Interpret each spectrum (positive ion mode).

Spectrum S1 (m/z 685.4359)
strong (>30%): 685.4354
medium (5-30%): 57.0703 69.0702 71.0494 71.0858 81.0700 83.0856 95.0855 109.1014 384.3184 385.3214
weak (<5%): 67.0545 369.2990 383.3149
By mass alone: 109.1014 C8H13+, 95.0855 C7H11+, 83.0856 C6H11+, 81.0700 C6H9+, 71.0858 C5H11+, 71.0494 C4H7O+, 69.0702 C5H9+, 67.0545 C5H7+, 57.0703 C4H9+. No confident formula. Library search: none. It comes off at 10.8 min.

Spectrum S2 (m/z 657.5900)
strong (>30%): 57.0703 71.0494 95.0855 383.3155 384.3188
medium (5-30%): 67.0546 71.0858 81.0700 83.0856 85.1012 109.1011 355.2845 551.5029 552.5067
By mass alone: 109.1011 C8H13+, 95.0855 C7H11+, 85.1012 C6H13+, 83.0856 C6H11+, 81.0700 C6H9+, 71.0858 C5H11+, 71.0494 C4H7O+, 67.0546 C5H7+, 57.0703 C4H9+. No confident formula. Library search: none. It comes off at 10.8 min.

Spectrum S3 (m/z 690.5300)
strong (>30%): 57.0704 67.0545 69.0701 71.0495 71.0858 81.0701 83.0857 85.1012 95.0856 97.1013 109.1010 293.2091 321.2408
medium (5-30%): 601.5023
Ion formula probably C41H72NO7+. It comes off at 10.8 min.
Peak formulas, by exact mass: 57.0704 C4H9+; 67.0545 C5H7+; 69.0701 C5H9+; 71.0495 C4H7O+; 71.0858 C5H11+; 81.0701 C6H9+; 83.0857 C6H11+; 85.1012 C6H13+; 95.0856 C7H11+; 97.1013 C7H13+; 109.1010 C8H13+; 601.5023 C35H69O7+

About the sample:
Source given for the study: food fermentation metagenome
Acquired on: Q Exactive
Preparation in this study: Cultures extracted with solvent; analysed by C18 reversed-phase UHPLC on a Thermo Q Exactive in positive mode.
Method: C18 RP-UHPLC positive, Q Exactive
Data set: cheese cultures - Jan 2018
Accession: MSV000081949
